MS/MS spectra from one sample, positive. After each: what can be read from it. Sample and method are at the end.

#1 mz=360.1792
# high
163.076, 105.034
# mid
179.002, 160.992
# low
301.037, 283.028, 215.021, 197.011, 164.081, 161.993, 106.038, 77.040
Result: Tentatively Di(propylene glycol) dibenzoate, CC(COCC(C)OC(=O)c1ccccc1)OC(=O)c1ccccc1 (C20H22O5, [M+NH4]+). Confidence 0.60. Retention 413 s.
Candidates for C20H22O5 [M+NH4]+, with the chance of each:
Di(propylene glycol) dibenzoate, CC(COCC(C)OC(=O)c1ccccc1)OC(=O)c1ccccc1: 0.60
2-(2-benzoyloxypropoxy)propyl benzoate, CC(COC(=O)c1ccccc1)OCC(C)OC(=O)c1ccccc1: 0.14
2-(1-benzoyloxypropan-2-yloxy)propyl benzoate, CC(COC(=O)c1ccccc1)OC(C)COC(=O)c1ccccc1: 0.06
3-(3-benzoyloxypropoxy)propyl benzoate, O=C(OCCCOCCCOC(=O)c1ccccc1)c1ccccc1: 0.04
other: 0.16
Peak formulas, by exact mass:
m/z 105.034 C7H5O+
m/z 163.076 C10H11O2+

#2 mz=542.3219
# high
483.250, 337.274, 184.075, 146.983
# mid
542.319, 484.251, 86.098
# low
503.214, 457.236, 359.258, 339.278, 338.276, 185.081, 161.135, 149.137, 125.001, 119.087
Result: Best ion formula, uncertain: C26H50NNaO7P+. Confidence 0.87. Retention 374 s.
Peak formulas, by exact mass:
m/z 86.098 C5H12N+
m/z 119.087 C9H11+
m/z 146.983 C2H5NaO4P+
m/z 161.135 C12H17+
m/z 457.236 C21H39NaO7P+
m/z 483.250 C23H41NaO7P+

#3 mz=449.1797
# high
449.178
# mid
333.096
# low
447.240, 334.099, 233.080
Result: Best ion formula, uncertain: C21H30NaO9+. This scan alone may not settle the call. Confidence 0.72. Retention 305 s.
Peak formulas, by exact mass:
m/z 333.096 C15H18NaO7+
m/z 449.178 C21H30NaO9+ precursor

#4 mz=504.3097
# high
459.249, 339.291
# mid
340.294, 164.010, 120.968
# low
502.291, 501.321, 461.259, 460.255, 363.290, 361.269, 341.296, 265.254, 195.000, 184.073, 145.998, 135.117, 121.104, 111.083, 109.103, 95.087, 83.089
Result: Composition C25H47NO7P+; not identified further. This scan alone may not settle the call. Confidence 0.92. Retention 392 s.
Peak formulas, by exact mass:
m/z 95.087 C7H11+
m/z 120.968 C2H2O4P+
m/z 121.104 C9H13+
m/z 265.254 C18H33O+
m/z 339.291 C21H39O3+
m/z 460.255 C22H39NO7P+

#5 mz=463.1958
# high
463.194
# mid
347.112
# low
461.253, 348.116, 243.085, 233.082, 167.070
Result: Likely formula C22H32O9 ([M+Na]+, ion C22H32NaO9+). Confidence 0.87. Retention 324 s.
Peak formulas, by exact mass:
m/z 347.112 C16H20NaO7+
m/z 463.194 C22H32NaO9+ precursor

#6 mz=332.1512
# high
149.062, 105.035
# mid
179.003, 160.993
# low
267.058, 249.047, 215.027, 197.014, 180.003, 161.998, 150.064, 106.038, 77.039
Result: Likely Diethylene glycol dibenzoate, O=C(OCCOCCOC(=O)c1ccccc1)c1ccccc1 (C18H18O5, [M+NH4]+). Confidence 0.88. Retention 366 s.
Candidates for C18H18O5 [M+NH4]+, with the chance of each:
Diethylene glycol dibenzoate, O=C(OCCOCCOC(=O)c1ccccc1)c1ccccc1: 0.88
other: 0.12
Peak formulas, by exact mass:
m/z 105.035 C7H5O+ benzoyl
m/z 149.062 C9H9O2+ (piece *CCOC(=O)c1ccccc1)

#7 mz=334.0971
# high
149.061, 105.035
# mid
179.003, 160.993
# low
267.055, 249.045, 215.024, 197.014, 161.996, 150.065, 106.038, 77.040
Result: Formula candidates: C11H21NNaO7S+ (score 0.13, explains 97%). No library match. Retention 363 s.

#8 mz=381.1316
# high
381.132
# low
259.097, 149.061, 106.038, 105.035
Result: Likely Triethylene glycol dibenzoate, O=C(OCCOCCOCCOC(=O)c1ccccc1)c1ccccc1 (C20H22O6, [M+Na]+). Confidence 0.76. Retention 366 s.
Candidates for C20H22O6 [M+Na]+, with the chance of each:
Triethylene glycol dibenzoate, O=C(OCCOCCOCCOC(=O)c1ccccc1)c1ccccc1: 0.76
other: 0.24
Peak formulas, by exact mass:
m/z 105.035 C7H5O+ benzoyl
m/z 149.061 C9H9O2+ (piece *CCOC(=O)c1ccccc1)
m/z 381.132 C20H22NaO6+ precursor

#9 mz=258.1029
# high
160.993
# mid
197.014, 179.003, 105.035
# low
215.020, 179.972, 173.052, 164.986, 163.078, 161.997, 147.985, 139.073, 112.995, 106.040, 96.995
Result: Reads as metal adduct ion. Confidence 0.55. Retention 279 s.

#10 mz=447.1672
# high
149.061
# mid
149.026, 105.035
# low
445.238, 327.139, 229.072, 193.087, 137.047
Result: Best ion formula, uncertain: C23H27O9+. Confidence 0.90. Retention 311 s.
Candidates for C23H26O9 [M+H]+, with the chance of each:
O=C(OCCOCCOCCOCCOC(=O)c1ccccc1C(=O)O)c1ccccc1 (in silico): 0.13
O=C(OCCOCCOC(=O)c1ccccc1C(=O)OCCOCCO)c1ccccc1 (in silico): 0.06
other: 0.81
Peak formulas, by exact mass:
m/z 105.035 C7H5O+
m/z 137.047 C4H9O5+
m/z 149.026 C8H5O3+
m/z 149.061 C9H9O2+
m/z 193.087 C11H13O3+
m/z 229.072 C10H13O6+

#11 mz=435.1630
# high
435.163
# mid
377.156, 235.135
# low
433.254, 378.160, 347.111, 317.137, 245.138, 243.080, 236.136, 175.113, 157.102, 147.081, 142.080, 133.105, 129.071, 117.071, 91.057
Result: Best ion formula, uncertain: C20H28NaO9+. Confidence 0.77. Retention 289 s.
Peak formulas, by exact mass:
m/z 91.057 C7H7+
m/z 117.071 C9H9+
m/z 129.071 C10H9+
m/z 235.135 C14H19O3+
m/z 317.137 C16H22NaO5+
m/z 347.111 C16H20NaO7+
m/z 377.156 C18H26NaO7+
m/z 435.163 C20H28NaO9+ precursor

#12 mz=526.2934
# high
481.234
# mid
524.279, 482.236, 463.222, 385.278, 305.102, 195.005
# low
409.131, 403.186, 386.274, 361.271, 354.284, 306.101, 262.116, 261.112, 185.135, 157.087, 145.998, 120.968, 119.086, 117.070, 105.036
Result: Likely the lipid LPE 20:3 (C25H46NO7P, [M+Na]+). This ion alone may not settle the call. Confidence 0.82. Retention 379 s.
Peak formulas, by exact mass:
m/z 105.036 C7H5O+
m/z 117.070 C9H9+
m/z 120.968 C2H2O4P+
m/z 145.998 C2H6NNaO3P+
m/z 157.087 C8H13O3+
m/z 185.135 C14H17+
m/z 403.186 C17H33NaO7P+
m/z 481.234 C23H39NaO7P+

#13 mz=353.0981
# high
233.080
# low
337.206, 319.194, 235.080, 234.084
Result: Likely formula C18H18O6 ([M+Na]+, ion C18H18NaO6+). Confidence 0.74. Retention 374 s.
Candidates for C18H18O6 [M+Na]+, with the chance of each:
4-(2-hydroxybenzoyl)oxybutyl 2-hydroxybenzoate, O=C(OCCCCOC(=O)c1ccccc1O)c1ccccc1O (in silico): 0.07
3-(2-hydroxybenzoyl)oxybutyl 2-hydroxybenzoate, CC(CCOC(=O)c1ccccc1O)OC(=O)c1ccccc1O: 0.05
other: 0.88
Peak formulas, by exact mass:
m/z 233.080 C11H14NaO4+

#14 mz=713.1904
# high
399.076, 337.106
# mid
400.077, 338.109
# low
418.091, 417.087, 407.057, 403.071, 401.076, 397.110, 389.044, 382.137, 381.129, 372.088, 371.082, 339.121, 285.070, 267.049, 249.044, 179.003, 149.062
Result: Formula candidates: C38H33O14+ (score 0.14, explains 97%). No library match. Retention 366 s.

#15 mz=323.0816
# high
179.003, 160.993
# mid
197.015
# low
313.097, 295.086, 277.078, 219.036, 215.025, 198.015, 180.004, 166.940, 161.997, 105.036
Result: Reads as metal adduct ion. Confidence 0.71. Retention 279 s.

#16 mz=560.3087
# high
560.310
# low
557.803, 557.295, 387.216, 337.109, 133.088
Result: Best ion formula, uncertain: C27H46NO11+. This scan alone may not settle the call. Retention 240 s.

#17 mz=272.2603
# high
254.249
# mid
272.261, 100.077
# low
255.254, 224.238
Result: Likely formula C16H33NO2 ([M+H]+, ion C16H34NO2+). Confidence 0.81. Retention 325 s.
Candidates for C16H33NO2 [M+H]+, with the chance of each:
CCCCCCCCCCCCN1CCOC(O)C1 (in silico): 0.11
other: 0.89
Peak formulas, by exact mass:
m/z 100.077 C5H10NO+
m/z 224.238 C15H30N+
m/z 254.249 C16H32NO+
m/z 272.261 C16H34NO2+ precursor

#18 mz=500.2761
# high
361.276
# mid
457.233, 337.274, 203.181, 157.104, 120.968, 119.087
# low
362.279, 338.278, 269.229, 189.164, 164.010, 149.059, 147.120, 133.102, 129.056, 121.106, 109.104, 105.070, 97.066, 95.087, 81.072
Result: Tentatively the lipid LPE 18:2 (C23H44NO7P, [M+Na]+). Confidence 0.57. Retention 372 s.
Peak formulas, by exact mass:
m/z 81.072 C6H9+
m/z 95.087 C7H11+
m/z 97.066 C6H9O+
m/z 109.104 C8H13+
m/z 119.087 C9H11+
m/z 129.056 C6H9O3+
m/z 133.102 C10H13+
m/z 147.120 C11H15+
m/z 149.059 C7H10NaO2+
m/z 157.104 C12H13+
m/z 164.010 C2H8NNaO4P+
m/z 361.276 C21H38NaO3+
m/z 457.233 C21H39NaO7P+

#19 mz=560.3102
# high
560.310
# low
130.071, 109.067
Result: Likely formula C27H42O11 ([M+NH4]+, ion C27H46NO11+). This scan alone may not settle the call. Confidence 0.85. Retention 242 s.
Candidates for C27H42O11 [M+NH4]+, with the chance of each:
CC12CCC(OC3OC(C(=O)O)C(O)C(O)C3O)CC1CCC1C2C(O)CC2(C)C1CCC2(O)C(=O)CO: 0.10
Cortolone-3-glucuronide, CC12CC(OC3OC(C(=O)O)C(O)C(O)C3O)CCC1CCC1C2C(=O)CC2(C)C1CCC2(O)C(O)CO: 0.07
other: 0.83
Peak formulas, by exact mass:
m/z 109.067 C7H9O+
m/z 560.310 C27H46NO11+ precursor

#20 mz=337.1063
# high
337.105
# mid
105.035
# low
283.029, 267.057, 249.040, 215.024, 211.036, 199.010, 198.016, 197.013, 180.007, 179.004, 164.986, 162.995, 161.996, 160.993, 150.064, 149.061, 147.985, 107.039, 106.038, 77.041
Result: Likely Diethylene glycol dibenzoate, O=C(OCCOCCOC(=O)c1ccccc1)c1ccccc1 (C18H18O5, [M+Na]+). Confidence 0.85. Retention 364 s.
Candidates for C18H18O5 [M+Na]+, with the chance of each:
Diethylene glycol dibenzoate, O=C(OCCOCCOC(=O)c1ccccc1)c1ccccc1: 0.85
other: 0.15
Peak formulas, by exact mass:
m/z 77.041 C6H5+ phenyl
m/z 105.035 C7H5O+ benzoyl
m/z 149.061 C9H9O2+ (piece *CCOC(=O)c1ccccc1)
m/z 337.105 C18H18NaO5+ precursor

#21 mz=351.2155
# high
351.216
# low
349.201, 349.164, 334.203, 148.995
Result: Best ion formula, uncertain: C18H32NaO5+. This scan alone may not settle the call. Retention 255 s.

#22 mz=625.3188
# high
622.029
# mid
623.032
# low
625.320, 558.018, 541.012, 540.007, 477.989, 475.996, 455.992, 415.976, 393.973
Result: Composition C30H50NaO12+; not identified further. This ion alone may not settle the call. Some main peaks are unassigned, so the spectrum may be mixed. Retention 352 s.

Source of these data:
Source: Homo sapiens
Mass spectrometer: maXis
Study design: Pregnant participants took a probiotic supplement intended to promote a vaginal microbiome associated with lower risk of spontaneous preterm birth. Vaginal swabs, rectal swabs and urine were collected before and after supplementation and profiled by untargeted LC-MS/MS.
Clinical group: pregnant
Method: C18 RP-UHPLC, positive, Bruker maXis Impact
Treatment: before probiotic supplement
Material: vaginal swab
Project: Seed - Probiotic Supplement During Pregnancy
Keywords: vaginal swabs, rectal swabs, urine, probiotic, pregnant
